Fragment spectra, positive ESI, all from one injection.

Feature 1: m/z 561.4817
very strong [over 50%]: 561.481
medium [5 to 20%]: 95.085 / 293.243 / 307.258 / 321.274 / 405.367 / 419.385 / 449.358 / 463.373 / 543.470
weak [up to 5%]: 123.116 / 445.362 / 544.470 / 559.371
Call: Precursor loses H2O to 543.470. Retention 6.7 min.

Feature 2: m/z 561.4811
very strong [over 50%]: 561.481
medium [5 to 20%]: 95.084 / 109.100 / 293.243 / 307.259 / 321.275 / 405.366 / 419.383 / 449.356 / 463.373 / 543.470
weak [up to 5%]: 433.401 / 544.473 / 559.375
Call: Precursor loses H2O to 543.470. Formula candidates: C31H65N2O6+ (score 0.34, explains 91%). Retention 6.8 min.

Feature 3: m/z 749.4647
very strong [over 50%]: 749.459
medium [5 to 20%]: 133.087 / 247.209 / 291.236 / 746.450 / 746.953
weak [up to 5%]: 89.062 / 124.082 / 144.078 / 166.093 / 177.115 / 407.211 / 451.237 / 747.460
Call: No annotation. Retention 6.9 min.

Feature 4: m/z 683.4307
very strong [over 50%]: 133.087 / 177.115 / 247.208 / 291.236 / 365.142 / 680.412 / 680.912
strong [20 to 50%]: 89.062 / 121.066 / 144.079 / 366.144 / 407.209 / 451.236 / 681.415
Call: Ion formula probably C35H64NaO11+. A better scan would help confirm this. Confidence 0.70. Retention 6.9 min.
Possible structures for C35H64O11 [M+Na]+ (probability): 0.36 CCCCCCCCCc1ccc(OCCOCCOCCOCCOCCOCCOCCOCCOCCOCCO)cc1 | 0.64 other
Fragment ions: 121.066 = C8H9O+ | 133.087 = C6H13O3+ | 247.208 = C17H27O+ | 407.209 = C20H32NaO7+ | 451.236 = C22H36NaO8+

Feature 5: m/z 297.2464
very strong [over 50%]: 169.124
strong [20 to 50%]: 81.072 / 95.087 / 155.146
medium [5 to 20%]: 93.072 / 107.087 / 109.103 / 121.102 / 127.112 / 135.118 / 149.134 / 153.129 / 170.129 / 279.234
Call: The ion is C18H33O3+. A better scan would help confirm this. Confidence 0.97. Retention 7.0 min.
Fragment ions: 81.072 = C6H9+ | 93.072 = C7H9+ | 95.087 = C7H11+ | 107.087 = C8H11+ | 109.103 = C8H13+ | 121.102 = C9H13+ | 127.112 = C8H15O+ | 135.118 = C10H15+ | 149.134 = C11H17+ | 153.129 = C10H17O+ | 169.124 = C10H17O2+ | 279.234 = C18H31O2+

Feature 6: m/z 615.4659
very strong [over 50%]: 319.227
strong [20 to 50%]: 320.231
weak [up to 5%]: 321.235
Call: Ion formula probably C36H64NaO6+. A better scan would help confirm this. Confidence 0.79. Retention 7.1 min.

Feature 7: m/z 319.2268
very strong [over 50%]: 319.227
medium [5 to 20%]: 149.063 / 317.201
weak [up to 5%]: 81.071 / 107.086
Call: Ion formula probably C20H31O3+. A better scan would help confirm this. Retention 7.1 min.

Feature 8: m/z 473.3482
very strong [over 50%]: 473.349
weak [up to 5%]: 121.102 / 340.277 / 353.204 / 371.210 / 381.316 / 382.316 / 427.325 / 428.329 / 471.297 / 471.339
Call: Ion formula probably C26H49O7+. A better scan would help confirm this. Retention 7.1 min.

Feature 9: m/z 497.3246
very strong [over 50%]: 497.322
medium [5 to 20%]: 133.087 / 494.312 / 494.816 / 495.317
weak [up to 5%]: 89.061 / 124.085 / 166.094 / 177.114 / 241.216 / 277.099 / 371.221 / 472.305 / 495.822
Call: Low-mass fragments fit 89.061 C4H9O2+. Often a marker: 89.061 (polyethylene glycol unit); isomers are possible. Retention 7.2 min.

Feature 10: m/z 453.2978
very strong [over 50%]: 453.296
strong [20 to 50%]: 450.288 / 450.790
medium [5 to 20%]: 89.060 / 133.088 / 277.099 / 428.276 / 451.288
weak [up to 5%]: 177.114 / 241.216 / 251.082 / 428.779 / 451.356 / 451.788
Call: Ion formula probably C27H42NaO4+. This ion alone may not settle the call. Retention 7.2 min.

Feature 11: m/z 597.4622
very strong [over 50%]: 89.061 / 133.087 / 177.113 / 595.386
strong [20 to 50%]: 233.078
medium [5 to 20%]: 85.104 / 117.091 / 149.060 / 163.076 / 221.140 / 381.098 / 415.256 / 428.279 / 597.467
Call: C31H65O10+; most likely C31H64O10 as [M+H]+. No structure assigned. A better scan would help confirm this. Confidence 0.71. Retention 7.2 min.
Possible structures for C31H64O10 [M+H]+ (probability): 0.16 CCCCCCCCCCCCCOCCOCCOCCOCCOCCOCCOCCOCCOCCO | 0.03 CC(C)CCCCCCCCCCOCCOCCOCCOCCOCCOCCOCCOCCOCCO | 0.81 other
Fragment ions: 89.061 = C4H9O2+ | 117.091 = C6H13O2+ | 133.087 = C6H13O3+ | 149.060 = C9H9O2+ | 163.076 = C10H11O2+ | 177.113 = C8H17O4+ | 221.140 = C10H21O5+ | 415.256 = C18H39O10+

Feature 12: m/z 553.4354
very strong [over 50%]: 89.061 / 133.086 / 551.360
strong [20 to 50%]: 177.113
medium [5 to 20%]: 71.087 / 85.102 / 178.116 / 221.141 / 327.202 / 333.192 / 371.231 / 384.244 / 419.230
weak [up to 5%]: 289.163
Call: C29H61O9+; most likely C29H60O9 as [M+H]+. No structure assigned. A better scan would help confirm this. Confidence 0.88. Retention 7.3 min.
Possible structures for C29H60O9 [M+H]+ (probability): 0.19 CCCCCCCCCCCCCOCCOCCOCCOCCOCCOCCOCCOCCO | 0.81 other
Fragment ions: 71.087 = C5H11+ | 85.102 = C6H13+ | 89.061 = C4H9O2+ | 133.086 = C6H13O3+ | 177.113 = C8H17O4+ | 221.141 = C10H21O5+ | 289.163 = C14H25O6+ | 327.202 = C14H31O8+ | 371.231 = C16H35O9+

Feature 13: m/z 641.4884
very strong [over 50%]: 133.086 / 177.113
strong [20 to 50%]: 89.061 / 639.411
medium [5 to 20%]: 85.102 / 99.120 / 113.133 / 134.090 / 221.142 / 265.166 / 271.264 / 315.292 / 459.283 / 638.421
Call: C33H69O11+; most likely C33H68O11 as [M+H]+. No structure assigned. Likely class: Organooxygen compounds. A better scan would help confirm this. Confidence 0.83. Retention 7.3 min.
Possible structures for C33H68O11 [M+H]+ (probability): 0.27 C13-Alcohol-10-ethoxylate, CCCCCCCCCCCCCOCCOCCOCCOCCOCCOCCOCCOCCOCCOCCO | 0.73 other
Fragment ions: 85.102 = C6H13+ | 89.061 = C4H9O2+ | 113.133 = C8H17+ | 133.086 = C6H13O3+ | 177.113 = C8H17O4+ | 265.166 = C12H25O6+ | 271.264 = C17H35O2+ | 315.292 = C19H39O3+ | 459.283 = C20H43O11+

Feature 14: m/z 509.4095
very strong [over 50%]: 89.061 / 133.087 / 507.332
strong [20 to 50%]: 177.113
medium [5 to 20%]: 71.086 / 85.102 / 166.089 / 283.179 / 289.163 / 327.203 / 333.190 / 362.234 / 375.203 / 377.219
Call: Ion formula probably C27H57O8+. Confidence 0.52. Retention 7.3 min.
Possible structures for C27H56O8 [M+H]+ (probability): 0.21 CCCCCCCCCCCCCOCCOCCOCCOCCOCCOCCOCCO | 0.04 CC(C)CCCCCCCCCCOCCOCCOCCOCCOCCOCCOCCO | 0.75 other
Fragment ions: 71.086 = C5H11+ | 85.102 = C6H13+ | 327.203 = C14H31O8+

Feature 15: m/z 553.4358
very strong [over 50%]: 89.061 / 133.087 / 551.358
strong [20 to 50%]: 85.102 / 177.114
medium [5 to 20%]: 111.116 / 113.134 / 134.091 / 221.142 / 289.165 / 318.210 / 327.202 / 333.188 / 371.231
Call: C29H61O9+; most likely C29H60O9 as [M+H]+. No structure assigned. A better scan would help confirm this. Confidence 0.86. Retention 7.3 min.
Possible structures for C29H60O9 [M+H]+ (probability): 0.19 CCCCCCCCCCCCCOCCOCCOCCOCCOCCOCCOCCOCCO | 0.81 other
Fragment ions: 85.102 = C6H13+ | 89.061 = C4H9O2+ | 111.116 = C8H15+ | 113.134 = C8H17+ | 133.087 = C6H13O3+ | 177.114 = C8H17O4+ | 289.165 = C14H25O6+ | 327.202 = C14H31O8+ | 371.231 = C16H35O9+

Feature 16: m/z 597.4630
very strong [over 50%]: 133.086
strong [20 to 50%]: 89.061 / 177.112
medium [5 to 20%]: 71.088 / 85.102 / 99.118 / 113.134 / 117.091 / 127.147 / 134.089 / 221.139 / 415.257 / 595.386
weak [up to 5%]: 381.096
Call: C31H65O10+; most likely C31H64O10 as [M+H]+. No structure assigned. Likely class: Organooxygen compounds. A better scan would help confirm this. Confidence 0.84. Retention 7.3 min.
Possible structures for C31H64O10 [M+H]+ (probability): 0.21 CCCCCCCCCCCCCOCCOCCOCCOCCOCCOCCOCCOCCOCCO | 0.03 CC(C)CCCCCCCCCCOCCOCCOCCOCCOCCOCCOCCOCCOCCO | 0.03 CCCCCCCCCCC(C)COCCOCCOCCOCCOCCOCCOCCOCCOCCO | 0.73 other
Fragment ions: 85.102 = C6H13+ | 89.061 = C4H9O2+ | 99.118 = C7H15+ | 113.134 = C8H17+ | 117.091 = C6H13O2+ | 127.147 = C9H19+ | 133.086 = C6H13O3+ | 177.112 = C8H17O4+ | 221.139 = C10H21O5+ | 415.257 = C18H39O10+

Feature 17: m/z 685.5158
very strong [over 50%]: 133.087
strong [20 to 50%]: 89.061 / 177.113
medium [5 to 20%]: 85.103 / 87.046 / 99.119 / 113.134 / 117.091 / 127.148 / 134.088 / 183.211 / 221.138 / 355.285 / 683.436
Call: [M+H]+ of C35H72O12; a weak lead is CCCCCCCCCCCCCOCCOCCOCCOCCOCCOCCOCCOCCOCCOCCOCCO or something close to it. Confidence 0.50. Retention 7.3 min.
Possible structures for C35H72O12 [M+H]+ (probability): 0.42 CCCCCCCCCCCCCOCCOCCOCCOCCOCCOCCOCCOCCOCCOCCOCCO | 0.05 CC(C)CCCCCCCCCCOCCOCCOCCOCCOCCOCCOCCOCCOCCOCCOCCO | 0.53 other
Fragment ions: 89.061 = C4H9O2+ | 99.119 = C7H15+ | 113.134 = C8H17+ | 117.091 = C6H13O2+ | 127.148 = C9H19+ | 133.087 = C6H13O3+ | 177.113 = C8H17O4+ | 183.211 = C13H27+ | 221.138 = C10H21O5+ | 355.285 = C21H39O4+

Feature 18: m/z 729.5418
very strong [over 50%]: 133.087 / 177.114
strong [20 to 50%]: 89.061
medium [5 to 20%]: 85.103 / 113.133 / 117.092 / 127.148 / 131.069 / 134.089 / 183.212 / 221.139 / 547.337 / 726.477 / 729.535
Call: Ion formula probably C37H77O13+. This ion alone may not settle the call. Confidence 0.84. Retention 7.3 min.
Fragment ions: 85.103 = C6H13+ | 89.061 = C4H9O2+ | 113.133 = C8H17+ | 117.092 = C6H13O2+ | 127.148 = C9H19+ | 131.069 = C6H11O3+ | 133.087 = C6H13O3+ | 177.114 = C8H17O4+ | 183.212 = C13H27+ | 221.139 = C10H21O5+ | 547.337 = C24H51O13+ | 729.535 = precursor

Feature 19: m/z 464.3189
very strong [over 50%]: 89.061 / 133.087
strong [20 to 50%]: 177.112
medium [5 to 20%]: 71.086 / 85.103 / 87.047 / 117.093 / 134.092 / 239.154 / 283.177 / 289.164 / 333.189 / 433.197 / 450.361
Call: Low-mass fragments fit 117.093 C6H13O2+, 89.061 C4H9O2+, 85.103 C6H13+, 71.086 C5H11+. Often a marker: 89.061 (polyethylene glycol unit); isomers are possible. Retention 7.3 min.

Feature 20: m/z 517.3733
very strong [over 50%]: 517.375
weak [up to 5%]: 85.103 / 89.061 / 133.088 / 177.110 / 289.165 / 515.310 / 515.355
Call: [M+Na]+ of C26H54O8; a weak lead is Dodecylheptaglycol, CCCCCCCCCCCCOCCOCCOCCOCCOCCOCCOCCO or something close to it. Confidence 0.61. Retention 7.3 min.
Possible structures for C26H54O8 [M+Na]+ (probability): 0.61 Dodecylheptaglycol, CCCCCCCCCCCCOCCOCCOCCOCCOCCOCCOCCO | 0.39 other
Fragment ions: 85.103 = C6H13+ | 89.061 = C4H9O2+ | 133.088 = C6H13O3+ | 177.110 = C8H17O4+ | 289.165 = C12H26NaO6+ | 517.375 = precursor

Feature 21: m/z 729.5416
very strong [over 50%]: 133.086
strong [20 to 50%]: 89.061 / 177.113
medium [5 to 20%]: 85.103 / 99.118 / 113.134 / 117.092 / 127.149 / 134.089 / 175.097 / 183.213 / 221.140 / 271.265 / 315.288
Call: Ion formula probably C37H77O13+. This ion alone may not settle the call. Confidence 0.76. Retention 7.4 min.
Fragment ions: 85.103 = C6H13+ | 89.061 = C4H9O2+ | 99.118 = C7H15+ | 113.134 = C8H17+ | 117.092 = C6H13O2+ | 127.149 = C9H19+ | 133.086 = C6H13O3+ | 175.097 = C8H15O4+ | 177.113 = C8H17O4+ | 183.213 = C13H27+ | 221.140 = C10H21O5+ | 271.265 = C17H35O2+ | 315.288 = C19H39O3+

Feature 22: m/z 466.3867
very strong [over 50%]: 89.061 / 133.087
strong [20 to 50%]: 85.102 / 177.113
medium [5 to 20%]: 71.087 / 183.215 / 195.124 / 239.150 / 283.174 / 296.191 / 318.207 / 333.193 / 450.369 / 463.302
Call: Low-mass fragments fit 89.061 C4H9O2+, 85.102 C6H13+, 71.087 C5H11+. Often a marker: 89.061 (polyethylene glycol unit); isomers are possible. Retention 7.4 min.

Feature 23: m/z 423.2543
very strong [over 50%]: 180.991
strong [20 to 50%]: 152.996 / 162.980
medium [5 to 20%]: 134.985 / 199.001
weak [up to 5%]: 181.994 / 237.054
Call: [M+H]+ of C20H39O7P; best candidate, uncertain: dibutyl 2-dibutoxyphosphorylbutanedioate, CCCCOC(=O)CC(C(=O)OCCCC)P(=O)(OCCCC)OCCCC. A better scan would help confirm this. Confidence 0.51. Retention 7.4 min.
Possible structures for C20H39O7P [M+H]+ (probability): 0.51 dibutyl 2-dibutoxyphosphorylbutanedioate, CCCCOC(=O)CC(C(=O)OCCCC)P(=O)(OCCCC)OCCCC | 0.49 other
Fragment ions: 134.985 = C3H4O4P+ | 152.996 = C3H6O5P+ | 162.980 = C4H4O5P+ | 180.991 = C4H6O6P+ | 237.054 = C8H14O6P+

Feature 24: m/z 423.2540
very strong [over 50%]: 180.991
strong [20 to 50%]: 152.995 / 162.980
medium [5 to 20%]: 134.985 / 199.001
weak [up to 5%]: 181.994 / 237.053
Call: [M+H]+ of C20H39O7P; best candidate, uncertain: dibutyl 2-dibutoxyphosphorylbutanedioate, CCCCOC(=O)CC(C(=O)OCCCC)P(=O)(OCCCC)OCCCC. A better scan would help confirm this. Confidence 0.57. Retention 7.5 min.
Possible structures for C20H39O7P [M+H]+ (probability): 0.57 dibutyl 2-dibutoxyphosphorylbutanedioate, CCCCOC(=O)CC(C(=O)OCCCC)P(=O)(OCCCC)OCCCC | 0.43 other
Fragment ions: 134.985 = C3H4O4P+ | 152.995 = C3H6O5P+ | 162.980 = C4H4O5P+ | 180.991 = C4H6O6P+ | 237.053 = C8H14O6P+

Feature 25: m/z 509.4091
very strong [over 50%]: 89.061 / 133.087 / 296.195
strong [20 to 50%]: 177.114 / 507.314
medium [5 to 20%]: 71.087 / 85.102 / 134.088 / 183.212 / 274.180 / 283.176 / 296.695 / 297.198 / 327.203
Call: C27H57O8+; most likely C27H56O8 as [M+H]+. No structure assigned. A better scan would help confirm this. Confidence 0.83. Retention 7.5 min.
Possible structures for C27H56O8 [M+H]+ (probability): 0.10 CCCCCCCCCCCCCOCCOCCOCCOCCOCCOCCOCCO | 0.08 CC(C)CCCCCCCCCCOCCOCCOCCOCCOCCOCCOCCO | 0.82 other
Fragment ions: 71.087 = C5H11+ | 85.102 = C6H13+ | 183.212 = C13H27+ | 283.176 = C12H27O7+ | 327.203 = C14H31O8+

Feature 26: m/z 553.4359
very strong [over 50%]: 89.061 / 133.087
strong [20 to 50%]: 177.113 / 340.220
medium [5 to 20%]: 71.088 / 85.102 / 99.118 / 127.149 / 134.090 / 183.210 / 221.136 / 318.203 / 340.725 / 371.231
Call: C29H61O9+; most likely C29H60O9 as [M+H]+. No structure assigned. Likely class: Organooxygen compounds. A better scan would help confirm this. Confidence 0.80. Retention 7.5 min.
Possible structures for C29H60O9 [M+H]+ (probability): 0.17 CCCCCCCCCCCCCOCCOCCOCCOCCOCCOCCOCCOCCO | 0.83 other
Fragment ions: 85.102 = C6H13+ | 89.061 = C4H9O2+ | 99.118 = C7H15+ | 127.149 = C9H19+ | 133.087 = C6H13O3+ | 177.113 = C8H17O4+ | 183.210 = C13H27+ | 371.231 = C16H35O9+

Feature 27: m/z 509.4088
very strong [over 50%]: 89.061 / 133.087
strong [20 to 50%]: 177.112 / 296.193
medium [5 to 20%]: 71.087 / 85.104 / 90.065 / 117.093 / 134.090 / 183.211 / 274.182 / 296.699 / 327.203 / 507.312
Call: C27H57O8+; most likely C27H56O8 as [M+H]+. No structure assigned. Likely class: Organooxygen compounds. A better scan would help confirm this. Confidence 0.88. Retention 7.5 min.
Possible structures for C27H56O8 [M+H]+ (probability): 0.10 CCCCCCCCCCCCCOCCOCCOCCOCCOCCOCCOCCO | 0.08 CC(C)CCCCCCCCCCOCCOCCOCCOCCOCCOCCOCCO | 0.82 other
Fragment ions: 71.087 = C5H11+ | 117.093 = C6H13O2+ | 183.211 = C13H27+ | 327.203 = C14H31O8+

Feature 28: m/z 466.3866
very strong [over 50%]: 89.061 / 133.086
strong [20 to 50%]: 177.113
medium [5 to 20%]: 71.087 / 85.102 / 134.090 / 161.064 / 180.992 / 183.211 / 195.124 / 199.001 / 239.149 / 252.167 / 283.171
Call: Low-mass fragments fit 89.061 C4H9O2+, 85.102 C6H13+, 71.087 C5H11+. Often a marker: 89.061 (polyethylene glycol unit); isomers are possible. Retention 7.5 min.

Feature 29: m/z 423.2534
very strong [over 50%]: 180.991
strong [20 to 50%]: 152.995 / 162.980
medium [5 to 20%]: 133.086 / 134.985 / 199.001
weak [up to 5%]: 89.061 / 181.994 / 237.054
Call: [M+H]+ of C20H39O7P; best candidate, uncertain: dibutyl 2-dibutoxyphosphorylbutanedioate, CCCCOC(=O)CC(C(=O)OCCCC)P(=O)(OCCCC)OCCCC. A better scan would help confirm this. Confidence 0.57. Retention 7.5 min.
Possible structures for C20H39O7P [M+H]+ (probability): 0.57 dibutyl 2-dibutoxyphosphorylbutanedioate, CCCCOC(=O)CC(C(=O)OCCCC)P(=O)(OCCCC)OCCCC | 0.43 other
Fragment ions: 89.061 = C4H9O2+ | 133.086 = C6H13O3+ | 134.985 = C3H4O4P+ | 152.995 = C3H6O5P+ | 162.980 = C4H4O5P+ | 180.991 = C4H6O6P+

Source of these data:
Organism: Homo sapiens
Mass spectrometer: maXis
Preparation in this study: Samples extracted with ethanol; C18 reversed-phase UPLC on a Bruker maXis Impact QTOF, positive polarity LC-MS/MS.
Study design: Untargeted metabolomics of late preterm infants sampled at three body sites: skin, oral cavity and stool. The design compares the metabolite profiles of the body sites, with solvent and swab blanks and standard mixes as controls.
Method: C18 RP-UPLC maXis Impact positive mode
Clinical group: healthy late preterm infant
Material: skin swab
